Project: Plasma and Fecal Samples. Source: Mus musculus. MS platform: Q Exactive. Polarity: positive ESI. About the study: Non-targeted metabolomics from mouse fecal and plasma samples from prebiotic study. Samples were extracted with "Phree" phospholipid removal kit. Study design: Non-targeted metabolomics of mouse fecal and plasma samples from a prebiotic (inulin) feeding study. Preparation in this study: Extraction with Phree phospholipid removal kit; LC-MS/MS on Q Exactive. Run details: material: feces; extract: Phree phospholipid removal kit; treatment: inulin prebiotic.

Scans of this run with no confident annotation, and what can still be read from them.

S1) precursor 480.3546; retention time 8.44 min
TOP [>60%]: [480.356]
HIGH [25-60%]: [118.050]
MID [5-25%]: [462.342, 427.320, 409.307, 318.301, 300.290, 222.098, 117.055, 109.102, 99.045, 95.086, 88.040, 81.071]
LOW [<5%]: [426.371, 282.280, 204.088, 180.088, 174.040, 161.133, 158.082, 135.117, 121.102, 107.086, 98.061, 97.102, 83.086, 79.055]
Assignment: Best ion formula, uncertain: C24H50NO8+. (p = 0.50).
Peaks: 79.055 C6H7+; 81.071 C6H9+; 83.086 C6H11+; 88.040 C3H6NO2+; 95.086 C7H11+; 97.102 C7H13+; 98.061 C5H8NO+; 99.045 C5H7O2+; 107.086 C8H11+; 109.102 C8H13+; 117.055 C5H9O3+; 118.050 C4H8NO3+; 121.102 C9H13+; 135.117 C10H15+; 158.082 C7H12NO3+; 161.133 C12H17+; 174.040 C6H8NO5+; 180.088 C6H14NO5+; 204.088 C8H14NO5+; 222.098 C8H16NO6+; 282.280 C18H36NO+; 300.290 C18H38NO2+; 318.301 C18H40NO3+; 462.342 C24H48NO7+ loss of H2O; 480.356 C24H50NO8+ precursor

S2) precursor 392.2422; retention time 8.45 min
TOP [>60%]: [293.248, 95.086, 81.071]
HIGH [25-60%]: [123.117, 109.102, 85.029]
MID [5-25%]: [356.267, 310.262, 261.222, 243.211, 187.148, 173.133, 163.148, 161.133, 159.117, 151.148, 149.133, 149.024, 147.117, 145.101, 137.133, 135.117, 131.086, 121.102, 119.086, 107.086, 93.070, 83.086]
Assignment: Losses from the precursor: HCl to 356.267. By mass alone: 173.133 C13H17+, 163.148 C12H19+, 161.133 C12H17+, 159.117 C12H15+, 151.148 C11H19+, 149.133 C11H17+, 147.117 C11H15+, 145.101 C11H13+, 137.133 C10H17+, 135.117 C10H15+, 131.086 C10H11+, 123.117 C9H15+, 121.102 C9H13+, 119.086 C9H11+, 109.102 C8H13+, 107.086 C8H11+, 95.086 C7H11+, 93.070 C7H9+, 85.029 C4H5O2+, 83.086 C6H11+, 81.071 C6H9+. Candidate ion formulas, none certain: C22H34NO5+ 0.41. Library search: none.

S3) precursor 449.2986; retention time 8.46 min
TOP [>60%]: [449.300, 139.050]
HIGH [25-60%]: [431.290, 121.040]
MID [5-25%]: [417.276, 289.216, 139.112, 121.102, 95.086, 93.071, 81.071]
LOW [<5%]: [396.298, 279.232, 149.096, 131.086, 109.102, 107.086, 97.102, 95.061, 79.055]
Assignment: Losses from the precursor: H2O to 431.290. By mass alone: 139.112 C9H15O+, 139.050 C6H7N2O2+, 121.102 C9H13+, 95.086 C7H11+, 93.071 C7H9+, 81.071 C6H9+. Candidate ion formulas, none certain: C23H42N2NaO5+ 0.17. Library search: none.

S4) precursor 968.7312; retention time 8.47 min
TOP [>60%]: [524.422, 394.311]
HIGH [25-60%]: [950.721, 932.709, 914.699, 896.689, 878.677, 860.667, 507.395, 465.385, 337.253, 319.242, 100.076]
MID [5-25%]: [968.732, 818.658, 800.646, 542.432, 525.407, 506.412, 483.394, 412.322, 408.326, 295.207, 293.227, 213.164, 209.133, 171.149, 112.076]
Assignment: Losses from the precursor: H2O to 950.721, 2 H2O to 932.709, 3 H2O to 914.699. By mass alone: 112.076 C6H10NO+, 100.076 C5H10NO+. No formula scored well. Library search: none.

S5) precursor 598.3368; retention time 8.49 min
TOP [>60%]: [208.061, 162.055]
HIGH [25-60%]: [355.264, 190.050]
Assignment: Candidate ion formulas, none certain: C34H48NO8+ 0.49; C27H53NO11P+ 0.14. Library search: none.

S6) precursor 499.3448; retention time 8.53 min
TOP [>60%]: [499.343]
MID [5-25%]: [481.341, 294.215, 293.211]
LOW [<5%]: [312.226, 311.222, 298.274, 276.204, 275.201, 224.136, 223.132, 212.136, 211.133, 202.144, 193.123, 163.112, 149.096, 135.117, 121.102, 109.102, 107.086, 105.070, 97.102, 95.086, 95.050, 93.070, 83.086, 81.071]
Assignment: By mass alone: 135.117 C10H15+, 121.102 C9H13+, 109.102 C8H13+, 107.086 C8H11+, 105.070 C8H9+, 97.102 C7H13+, 95.086 C7H11+, 95.050 C6H7O+, 93.070 C7H9+, 83.086 C6H11+, 81.071 C6H9+. No formula scored well. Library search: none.

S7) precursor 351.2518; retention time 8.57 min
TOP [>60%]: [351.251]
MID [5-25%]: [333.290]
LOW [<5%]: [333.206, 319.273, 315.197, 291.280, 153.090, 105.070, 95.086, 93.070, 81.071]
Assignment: By mass alone: 105.070 C8H9+, 95.086 C7H11+, 93.070 C7H9+, 81.071 C6H9+. No formula scored well. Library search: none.

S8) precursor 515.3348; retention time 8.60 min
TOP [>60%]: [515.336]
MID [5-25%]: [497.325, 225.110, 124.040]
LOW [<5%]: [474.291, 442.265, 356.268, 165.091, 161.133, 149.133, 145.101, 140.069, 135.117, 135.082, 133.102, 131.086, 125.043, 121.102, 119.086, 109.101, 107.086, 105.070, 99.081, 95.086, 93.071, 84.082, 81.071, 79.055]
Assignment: Best ion formula, uncertain: C24H52O9P+. Another ion of the same compound would help confirm this.
